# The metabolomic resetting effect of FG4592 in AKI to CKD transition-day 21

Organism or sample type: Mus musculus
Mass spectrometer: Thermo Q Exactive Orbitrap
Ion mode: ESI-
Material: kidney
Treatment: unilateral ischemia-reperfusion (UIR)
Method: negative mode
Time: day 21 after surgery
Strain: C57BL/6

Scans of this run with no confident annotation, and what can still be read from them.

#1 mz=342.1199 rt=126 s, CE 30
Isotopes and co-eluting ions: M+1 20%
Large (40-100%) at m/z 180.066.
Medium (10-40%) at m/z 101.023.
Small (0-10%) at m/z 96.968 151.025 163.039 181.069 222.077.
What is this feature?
Ion C15H20NO8-, likely [M-H]- of C15H21NO8; structure open. This scan alone may not settle the call. Confidence 0.83.
Fragment ions: 180.066 = C9H10NO3- | 101.023 = C4H5O3-

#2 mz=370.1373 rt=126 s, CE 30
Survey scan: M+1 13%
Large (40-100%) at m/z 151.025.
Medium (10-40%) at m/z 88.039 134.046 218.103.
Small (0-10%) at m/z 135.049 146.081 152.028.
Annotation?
Low-mass fragments fit 88.039 C3H6NO2-. Formula candidates: C12H25N3O8P- (95% of fragment height).

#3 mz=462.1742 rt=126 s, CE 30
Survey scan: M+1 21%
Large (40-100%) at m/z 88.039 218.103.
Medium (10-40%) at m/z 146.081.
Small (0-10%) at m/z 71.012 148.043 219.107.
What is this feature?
Formula candidates: C23H28NO9- (92% of fragment height); C20H32NO9S- (100% of fragment height). Top candidate: [M-H]- of C23H29NO9. Assuming C23H28NO9-: fragments: 218.103 C9H16NO5-, 146.081 C6H12NO3-, 88.039 C3H6NO2-.

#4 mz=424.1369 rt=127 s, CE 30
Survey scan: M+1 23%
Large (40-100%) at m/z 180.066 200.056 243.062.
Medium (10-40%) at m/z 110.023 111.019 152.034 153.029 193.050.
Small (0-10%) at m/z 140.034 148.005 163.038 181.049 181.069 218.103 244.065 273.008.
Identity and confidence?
Formula candidates: C16H27NO10P- (98% of fragment height).

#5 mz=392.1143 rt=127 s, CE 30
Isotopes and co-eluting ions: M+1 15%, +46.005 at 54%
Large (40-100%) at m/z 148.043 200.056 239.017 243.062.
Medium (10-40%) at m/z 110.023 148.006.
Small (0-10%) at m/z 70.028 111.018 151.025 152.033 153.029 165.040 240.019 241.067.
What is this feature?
Composition C13H21F3NO9-; not identified further. This ion alone may not settle the call. Confidence 0.98.
Fragment ions: 239.017 = C7H8FO8- | 165.040 = C5H9O6- | 151.025 = C4H7O6- | 148.006 = CH4F2NO5- | 70.028 = C3H4NO-

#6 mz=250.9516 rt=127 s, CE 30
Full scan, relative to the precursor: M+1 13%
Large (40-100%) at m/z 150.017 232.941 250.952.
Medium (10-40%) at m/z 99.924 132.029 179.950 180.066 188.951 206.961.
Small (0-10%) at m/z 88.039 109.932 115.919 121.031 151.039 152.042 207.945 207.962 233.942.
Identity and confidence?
Likely inorganic or metal-containing ion. Confidence 0.80.

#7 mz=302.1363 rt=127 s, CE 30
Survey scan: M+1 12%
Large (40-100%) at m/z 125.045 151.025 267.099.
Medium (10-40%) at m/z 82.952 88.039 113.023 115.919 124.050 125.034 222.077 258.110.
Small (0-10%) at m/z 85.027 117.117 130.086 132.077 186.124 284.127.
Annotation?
Neutral losses: H2O + NH3 to 267.099. Formula candidates: C17H20NO4- (84% of fragment height). Top candidate: [M-H]- of C17H21NO4. Assuming C17H20NO4-: assigned ions: 284.127 C17H18NO3-, 267.099 C17H15O3-, 258.110 C15H16NO3-, 222.077 C11H12NO4-, 130.086 C6H12NO2-, 113.023 C5H5O3-, 88.039 C3H6NO2-, 85.027 C4H5O2-.

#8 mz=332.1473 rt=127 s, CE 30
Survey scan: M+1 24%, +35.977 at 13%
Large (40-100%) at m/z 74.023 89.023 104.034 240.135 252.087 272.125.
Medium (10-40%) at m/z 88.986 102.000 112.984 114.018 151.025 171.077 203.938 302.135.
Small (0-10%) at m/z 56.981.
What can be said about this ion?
Neutral losses: CH2O to 302.135, C2H4O2 to 272.125. Low-mass fragments fit 114.018 C4H4NO3-, 104.034 C3H6NO3-, 89.023 C3H5O3-, 74.023 C2H4NO2-. Often a marker: 89.023 (lactate), 74.023 (glycinate); isomers are possible.

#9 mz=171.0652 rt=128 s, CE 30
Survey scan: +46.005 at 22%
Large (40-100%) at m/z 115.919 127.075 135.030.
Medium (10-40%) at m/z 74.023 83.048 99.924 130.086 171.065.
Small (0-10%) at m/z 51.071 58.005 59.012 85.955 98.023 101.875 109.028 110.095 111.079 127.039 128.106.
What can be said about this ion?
Ion C8H11O4-, likely [M-H]- of C8H12O4; structure open.

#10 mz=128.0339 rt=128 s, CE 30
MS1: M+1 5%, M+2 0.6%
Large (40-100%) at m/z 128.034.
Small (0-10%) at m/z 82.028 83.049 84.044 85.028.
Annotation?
Tentative composition C5H6NO3-. This scan alone may not settle the call. Confidence 0.90.
Fragment ions: 128.034 = precursor | 85.028 = C4H5O2- loss of HNCO | 84.044 = C4H6NO- loss of CO2 | 82.028 = C4H4NO- loss of CH2O2

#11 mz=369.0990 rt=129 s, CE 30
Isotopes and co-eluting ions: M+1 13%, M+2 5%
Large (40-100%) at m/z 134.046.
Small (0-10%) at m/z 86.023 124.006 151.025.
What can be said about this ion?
Not annotated.

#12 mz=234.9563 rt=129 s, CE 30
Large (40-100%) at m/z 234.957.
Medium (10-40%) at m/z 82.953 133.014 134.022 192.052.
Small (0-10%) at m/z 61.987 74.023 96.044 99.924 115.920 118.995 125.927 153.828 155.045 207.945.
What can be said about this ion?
Neutral losses: HCN to 207.945.

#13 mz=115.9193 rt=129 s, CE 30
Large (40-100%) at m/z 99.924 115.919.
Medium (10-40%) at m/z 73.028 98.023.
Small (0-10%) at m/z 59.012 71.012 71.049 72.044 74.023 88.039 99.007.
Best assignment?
Not annotated. The spectrum may be mixed.

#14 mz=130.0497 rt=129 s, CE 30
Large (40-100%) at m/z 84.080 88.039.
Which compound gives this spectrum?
Tentatively N-acetylalanine, CC(=O)NC(C)C(=O)O (C5H9NO3, [M-H]-). Confidence 0.56. The spectrum may be mixed.
Ranked candidates for C5H9NO3 [M-H]-: N-acetylalanine, CC(=O)NC(C)C(=O)O (0.56) | N-Acetyl-beta-alanine, CC(=O)NCCC(=O)O (0.03) | none of these (0.41)
Fragment ions: 88.039 = C3H6NO2- loss of C2H2O

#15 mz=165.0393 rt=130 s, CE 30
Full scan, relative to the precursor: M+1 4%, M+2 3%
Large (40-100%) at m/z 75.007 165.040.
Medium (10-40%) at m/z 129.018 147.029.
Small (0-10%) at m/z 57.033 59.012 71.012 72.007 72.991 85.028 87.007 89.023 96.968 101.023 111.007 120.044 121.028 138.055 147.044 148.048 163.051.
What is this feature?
Tentatively Xylonic acid, O=C(O)C(O)C(O)C(O)CO or a related isomer (C5H10O6, [M-H]-). Confidence 0.51.
Ranked candidates for C5H10O6 [M-H]-: Xylonic acid, O=C(O)C(O)C(O)C(O)CO (0.46) | none of these (0.54)
Fragment ions: 165.040 = precursor | 147.029 = C5H7O5- loss of H2O | 129.018 = C5H5O4- loss of 2 H2O | 111.007 = C5H3O3- loss of 3 H2O | 89.023 = C3H5O3- loss of C2H4O3 | 85.028 = C4H5O2- loss of CH4O4 | 75.007 = C2H3O3- loss of C3H6O3 | 59.012 = C2H3O2- | 57.033 = C3H5O-
